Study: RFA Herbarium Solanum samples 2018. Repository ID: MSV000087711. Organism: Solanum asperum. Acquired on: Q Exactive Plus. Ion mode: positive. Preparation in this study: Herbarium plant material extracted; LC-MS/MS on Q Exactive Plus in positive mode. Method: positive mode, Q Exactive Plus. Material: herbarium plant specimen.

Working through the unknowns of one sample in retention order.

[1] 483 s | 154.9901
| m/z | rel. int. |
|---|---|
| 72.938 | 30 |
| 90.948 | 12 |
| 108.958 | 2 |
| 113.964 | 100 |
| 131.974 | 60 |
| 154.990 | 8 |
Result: Likely inorganic or metal-containing ion. Estimated probability 0.80.

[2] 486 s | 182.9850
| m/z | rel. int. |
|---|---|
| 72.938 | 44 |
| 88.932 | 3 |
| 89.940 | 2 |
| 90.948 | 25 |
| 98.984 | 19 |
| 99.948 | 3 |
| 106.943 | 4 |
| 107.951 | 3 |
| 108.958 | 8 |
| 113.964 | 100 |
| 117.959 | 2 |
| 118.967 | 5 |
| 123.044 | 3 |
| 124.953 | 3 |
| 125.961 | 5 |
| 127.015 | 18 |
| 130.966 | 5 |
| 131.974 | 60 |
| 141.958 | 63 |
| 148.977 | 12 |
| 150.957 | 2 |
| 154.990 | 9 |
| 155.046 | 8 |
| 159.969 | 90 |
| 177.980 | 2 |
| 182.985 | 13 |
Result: Likely inorganic or metal-containing ion. Estimated probability 0.80.

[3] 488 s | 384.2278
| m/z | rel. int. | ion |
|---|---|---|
| 147.044 | 15 | C9H7O2+ |
| 181.083 | 1 |  |
| 204.102 | 33 | C12H14NO2+ |
| 220.180 | 8 | C13H22N3+ |
| 221.165 | 2 | C13H21N2O+ |
| 238.191 | 16 | C13H24N3O+ |
| 263.176 | 1 |  |
| 324.209 | 1 |  |
| 366.221 | 2 |  |
| 367.201 | 15 | C22H27N2O3+ loss of NH3 |
| 367.243 | 1 |  |
| 384.229 | 100 | C22H30N3O3+ precursor |
Result: Ion formula C22H30N3O3+; adduct and structure open. A better scan would help confirm this. Estimated probability 0.93.

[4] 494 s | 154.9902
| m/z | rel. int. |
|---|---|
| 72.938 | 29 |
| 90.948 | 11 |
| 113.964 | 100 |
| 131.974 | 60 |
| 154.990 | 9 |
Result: Likely inorganic or metal-containing ion. Estimated probability 0.80.

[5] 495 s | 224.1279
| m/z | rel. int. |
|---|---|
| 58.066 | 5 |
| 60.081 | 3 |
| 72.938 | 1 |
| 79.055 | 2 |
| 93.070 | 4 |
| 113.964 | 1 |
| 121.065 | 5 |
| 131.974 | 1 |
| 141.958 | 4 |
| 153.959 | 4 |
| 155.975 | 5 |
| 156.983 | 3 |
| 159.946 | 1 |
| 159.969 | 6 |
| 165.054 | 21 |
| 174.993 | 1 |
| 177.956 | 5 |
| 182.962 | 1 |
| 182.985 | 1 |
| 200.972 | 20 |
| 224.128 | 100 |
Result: Best ion formula, uncertain: C12H18NO3+.

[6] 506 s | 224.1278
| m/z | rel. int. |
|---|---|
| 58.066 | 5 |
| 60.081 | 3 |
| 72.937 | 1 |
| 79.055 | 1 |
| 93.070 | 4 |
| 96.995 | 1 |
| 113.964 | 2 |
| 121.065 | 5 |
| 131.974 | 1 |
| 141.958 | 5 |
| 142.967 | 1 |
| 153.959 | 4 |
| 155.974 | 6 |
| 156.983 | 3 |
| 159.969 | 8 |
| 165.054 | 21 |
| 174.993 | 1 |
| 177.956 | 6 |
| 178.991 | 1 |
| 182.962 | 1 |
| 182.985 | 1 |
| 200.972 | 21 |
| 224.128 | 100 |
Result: Best ion formula, uncertain: C12H18NO3+.

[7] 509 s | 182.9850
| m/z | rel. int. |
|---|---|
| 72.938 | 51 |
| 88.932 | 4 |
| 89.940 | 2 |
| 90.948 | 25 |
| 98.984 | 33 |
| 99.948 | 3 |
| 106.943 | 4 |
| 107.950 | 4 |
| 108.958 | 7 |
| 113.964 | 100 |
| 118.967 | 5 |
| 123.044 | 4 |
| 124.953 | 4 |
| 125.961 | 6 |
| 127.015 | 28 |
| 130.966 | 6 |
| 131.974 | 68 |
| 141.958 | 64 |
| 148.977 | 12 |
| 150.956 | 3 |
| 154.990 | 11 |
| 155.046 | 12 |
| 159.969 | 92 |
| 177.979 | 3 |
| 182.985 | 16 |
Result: Reads as iron adduct ion (FeC5H7N2O2+). Estimated probability 0.93.

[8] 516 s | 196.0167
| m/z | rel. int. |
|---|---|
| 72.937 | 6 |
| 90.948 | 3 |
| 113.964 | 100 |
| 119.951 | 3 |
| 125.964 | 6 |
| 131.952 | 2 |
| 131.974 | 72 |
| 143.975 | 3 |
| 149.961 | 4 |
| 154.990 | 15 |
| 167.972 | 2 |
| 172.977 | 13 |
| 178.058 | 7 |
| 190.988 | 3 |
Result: Likely inorganic or metal-containing ion. Estimated probability 0.80.

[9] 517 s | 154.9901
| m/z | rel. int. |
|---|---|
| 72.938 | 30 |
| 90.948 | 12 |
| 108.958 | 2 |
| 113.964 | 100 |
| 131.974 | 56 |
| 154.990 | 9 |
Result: Likely inorganic or metal-containing ion. Estimated probability 0.80.

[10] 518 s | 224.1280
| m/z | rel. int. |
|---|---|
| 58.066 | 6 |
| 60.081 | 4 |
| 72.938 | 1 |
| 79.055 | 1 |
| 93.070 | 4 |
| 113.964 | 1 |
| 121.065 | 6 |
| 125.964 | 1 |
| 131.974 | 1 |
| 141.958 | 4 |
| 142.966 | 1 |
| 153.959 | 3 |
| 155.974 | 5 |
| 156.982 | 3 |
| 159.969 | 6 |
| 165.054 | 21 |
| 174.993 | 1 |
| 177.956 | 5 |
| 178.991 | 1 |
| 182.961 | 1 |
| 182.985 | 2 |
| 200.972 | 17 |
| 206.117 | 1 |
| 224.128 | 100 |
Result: Best ion formula, uncertain: C12H18NO3+.

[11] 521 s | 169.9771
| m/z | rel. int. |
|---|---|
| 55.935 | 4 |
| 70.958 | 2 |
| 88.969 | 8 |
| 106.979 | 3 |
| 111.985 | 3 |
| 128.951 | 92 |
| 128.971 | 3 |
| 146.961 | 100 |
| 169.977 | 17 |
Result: Likely inorganic or metal-containing ion. Estimated probability 0.80.

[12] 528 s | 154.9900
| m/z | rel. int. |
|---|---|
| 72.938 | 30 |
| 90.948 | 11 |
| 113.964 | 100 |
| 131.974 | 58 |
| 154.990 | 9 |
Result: Likely inorganic or metal-containing ion. Estimated probability 0.80.

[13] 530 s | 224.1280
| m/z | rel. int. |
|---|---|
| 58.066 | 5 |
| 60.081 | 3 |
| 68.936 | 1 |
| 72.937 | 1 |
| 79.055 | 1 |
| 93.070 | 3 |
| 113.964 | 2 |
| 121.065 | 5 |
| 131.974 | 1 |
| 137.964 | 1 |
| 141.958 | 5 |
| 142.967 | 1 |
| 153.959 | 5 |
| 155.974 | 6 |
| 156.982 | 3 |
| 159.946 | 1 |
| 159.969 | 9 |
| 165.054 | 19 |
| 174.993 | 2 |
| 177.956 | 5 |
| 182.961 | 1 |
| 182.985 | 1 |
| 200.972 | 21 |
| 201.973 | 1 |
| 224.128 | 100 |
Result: Best ion formula, uncertain: C12H18NO3+.

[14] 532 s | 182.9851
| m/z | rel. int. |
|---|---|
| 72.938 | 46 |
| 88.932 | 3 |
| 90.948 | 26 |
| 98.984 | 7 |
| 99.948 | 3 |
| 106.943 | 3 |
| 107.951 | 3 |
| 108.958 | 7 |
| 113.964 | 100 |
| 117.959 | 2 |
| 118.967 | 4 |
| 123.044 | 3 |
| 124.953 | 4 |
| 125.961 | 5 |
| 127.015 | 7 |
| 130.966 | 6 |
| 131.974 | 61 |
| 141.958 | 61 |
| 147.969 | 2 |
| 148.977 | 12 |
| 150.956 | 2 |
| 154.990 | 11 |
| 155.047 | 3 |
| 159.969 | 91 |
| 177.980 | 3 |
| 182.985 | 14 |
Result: Likely inorganic or metal-containing ion. Estimated probability 0.80.

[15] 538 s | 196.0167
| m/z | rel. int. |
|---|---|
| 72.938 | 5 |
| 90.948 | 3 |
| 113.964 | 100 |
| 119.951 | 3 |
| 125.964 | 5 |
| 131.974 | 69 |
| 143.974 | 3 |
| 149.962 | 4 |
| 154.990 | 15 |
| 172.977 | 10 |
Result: Likely inorganic or metal-containing ion. Estimated probability 0.80.

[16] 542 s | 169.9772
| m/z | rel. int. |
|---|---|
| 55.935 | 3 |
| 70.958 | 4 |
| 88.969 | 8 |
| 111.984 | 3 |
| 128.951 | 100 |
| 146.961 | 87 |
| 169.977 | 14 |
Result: Likely inorganic or metal-containing ion. Estimated probability 0.80.
